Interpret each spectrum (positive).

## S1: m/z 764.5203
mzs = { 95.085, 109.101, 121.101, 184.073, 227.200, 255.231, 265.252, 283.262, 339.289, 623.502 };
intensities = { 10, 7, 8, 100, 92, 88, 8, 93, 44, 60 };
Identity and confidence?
Best ion formula, uncertain: C43H75NO8P+. Likely class: Glycerophospholipids. A better scan would help confirm this. RT 3119 s.
Peaks: m/z 95.085 C7H11+; m/z 109.101 C8H13+; m/z 121.101 C9H13+; m/z 184.073 C5H15NO4P+; m/z 227.200 C14H27O2+; m/z 255.231 C16H31O2+; m/z 265.252 C18H33O+; m/z 283.262 C18H35O2+; m/z 339.289 C21H39O3+; m/z 623.502 C41H67O4+

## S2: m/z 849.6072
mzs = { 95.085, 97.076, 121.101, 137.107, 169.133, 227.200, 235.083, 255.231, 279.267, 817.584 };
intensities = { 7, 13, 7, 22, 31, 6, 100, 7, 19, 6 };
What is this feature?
Small ions: 137.107 C8H13N2+, 121.101 C9H13+, 97.076 C5H9N2+, 95.085 C7H11+. RT 3055 s.

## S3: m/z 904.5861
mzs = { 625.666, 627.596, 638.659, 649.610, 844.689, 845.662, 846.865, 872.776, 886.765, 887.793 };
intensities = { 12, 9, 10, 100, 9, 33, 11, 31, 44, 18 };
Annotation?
Tentatively the lipid PI 38:4 (C47H83O13P, [M+NH4]+). RT 3060 s.

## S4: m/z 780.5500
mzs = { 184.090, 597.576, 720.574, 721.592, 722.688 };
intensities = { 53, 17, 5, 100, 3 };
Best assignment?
Best ion formula, uncertain: C44H79NO8P+. A better scan would help confirm this. RT 3135 s.

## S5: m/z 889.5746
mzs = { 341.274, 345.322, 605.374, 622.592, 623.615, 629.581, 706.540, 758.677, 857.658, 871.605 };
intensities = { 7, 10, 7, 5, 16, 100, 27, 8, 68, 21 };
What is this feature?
Likely the lipid PI 38:3 (C47H85O13P, [M+H]+). A better scan would help confirm this. RT 3087 s.
Peaks: m/z 623.615 C44H79O+; m/z 629.581 C42H77O3+

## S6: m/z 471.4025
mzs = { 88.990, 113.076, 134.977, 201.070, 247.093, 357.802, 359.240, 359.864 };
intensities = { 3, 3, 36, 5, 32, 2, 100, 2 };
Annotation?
Best ion formula, uncertain: C28H55O5+. A better scan would help confirm this. Much of the strong signal is not assigned to this ion. RT 3156 s.

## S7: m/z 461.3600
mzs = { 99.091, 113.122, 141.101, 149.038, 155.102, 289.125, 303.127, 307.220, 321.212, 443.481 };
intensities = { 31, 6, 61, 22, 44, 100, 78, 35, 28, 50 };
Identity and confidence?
Ion formula C29H49O4+; adduct and structure open. A better scan would help confirm this. Much of the strong signal is not assigned to this ion. RT 3070 s.

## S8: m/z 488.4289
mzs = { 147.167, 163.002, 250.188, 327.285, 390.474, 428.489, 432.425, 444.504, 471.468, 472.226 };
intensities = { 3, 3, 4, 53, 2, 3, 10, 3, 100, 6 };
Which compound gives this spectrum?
Best ion formula, uncertain: C28H58NO5+. Much of the strong signal is not assigned to this ion. RT 3157 s.

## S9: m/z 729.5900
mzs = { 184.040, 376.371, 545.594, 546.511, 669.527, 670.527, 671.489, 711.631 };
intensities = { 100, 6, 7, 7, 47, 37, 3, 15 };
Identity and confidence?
Tentatively the lipid SM 36:2;O2 (C41H81N2O6P, [M+H]+). A better scan would help confirm this. RT 3084 s.
Peaks: m/z 669.527 C38H74N2O5P+ (C3H8O lost)

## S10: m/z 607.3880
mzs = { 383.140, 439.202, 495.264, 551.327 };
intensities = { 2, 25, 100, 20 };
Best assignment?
C38H56O4P+; most likely C38H55O4P as [M+H]+. No structure assigned. Likely class: Organic phosphoric acids and derivatives. RT 3072 s.
Peaks: m/z 439.202 C26H32O4P+; m/z 495.264 C30H40O4P+; m/z 551.327 C34H48O4P+ (C4H8 lost)
Possible structures for C38H55O4P [M+H]+ (probability): CC(C)(C)c1ccc(OP(=O)(Oc2ccc(C(C)(C)C)cc2C(C)(C)C)Oc2ccc(C(C)(C)C)cc2C(C)(C)C)cc1 (in silico): 0.16; (2-tert-butylphenyl) bis(2,4-ditert-butylphenyl) phosphate, CC(C)(C)c1ccc(OP(=O)(Oc2ccccc2C(C)(C)C)Oc2ccc(C(C)(C)C)cc2C(C)(C)C)c(C(C)(C)C)c1: 0.04; none of these: 0.80

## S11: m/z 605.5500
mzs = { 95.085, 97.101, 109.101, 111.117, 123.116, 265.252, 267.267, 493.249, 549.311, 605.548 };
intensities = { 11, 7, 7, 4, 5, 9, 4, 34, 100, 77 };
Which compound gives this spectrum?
Best ion formula, uncertain: C39H73O4+. Much of the strong signal is not assigned to this ion. RT 3160 s.

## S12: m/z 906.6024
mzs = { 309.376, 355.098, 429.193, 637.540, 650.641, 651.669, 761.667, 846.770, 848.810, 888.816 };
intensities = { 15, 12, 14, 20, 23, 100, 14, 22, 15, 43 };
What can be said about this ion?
Best ion formula, uncertain: C47H89NO13P+. RT 3161 s.
Peaks: m/z 355.098 C9H24O12P+; m/z 637.540 C39H73O6+; m/z 650.641 C42H84NO3+

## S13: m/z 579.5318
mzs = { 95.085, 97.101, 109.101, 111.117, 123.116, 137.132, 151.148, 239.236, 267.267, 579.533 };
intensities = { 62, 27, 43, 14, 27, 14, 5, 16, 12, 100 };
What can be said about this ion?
Best ion formula, uncertain: C37H71O4+. RT 3131 s.
Peaks: m/z 95.085 C7H11+; m/z 97.101 C7H13+; m/z 109.101 C8H13+; m/z 111.117 C8H15+; m/z 123.116 C9H15+; m/z 137.132 C10H17+; m/z 151.148 C11H19+; m/z 239.236 C16H31O+; m/z 267.267 C18H35O+; m/z 579.533 C37H71O4+ precursor

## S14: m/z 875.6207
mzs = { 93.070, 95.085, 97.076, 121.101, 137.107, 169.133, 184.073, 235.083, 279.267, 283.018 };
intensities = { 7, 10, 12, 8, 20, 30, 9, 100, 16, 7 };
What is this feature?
Small ions: 137.107 C8H13N2+, 121.101 C9H13+, 97.076 C5H9N2+, 95.085 C7H11+, 93.070 C7H9+. RT 3071 s.

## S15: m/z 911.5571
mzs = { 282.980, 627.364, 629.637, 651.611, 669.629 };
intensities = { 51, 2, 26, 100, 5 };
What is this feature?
Ion formula C49H84O13P+; adduct and structure open. A better scan would help confirm this. RT 3091 s.

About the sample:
Species: Homo sapiens
Mass spectrometer: LTQ Orbitrap Velos
Study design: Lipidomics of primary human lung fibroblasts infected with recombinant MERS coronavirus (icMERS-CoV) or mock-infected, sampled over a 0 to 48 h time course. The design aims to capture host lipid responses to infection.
Run details: material: primary lung fibroblasts; method: lipidomics LC-MS/MS, HSST3 column, positive mode; time: 36 h; treatment: mock infection (control)
Data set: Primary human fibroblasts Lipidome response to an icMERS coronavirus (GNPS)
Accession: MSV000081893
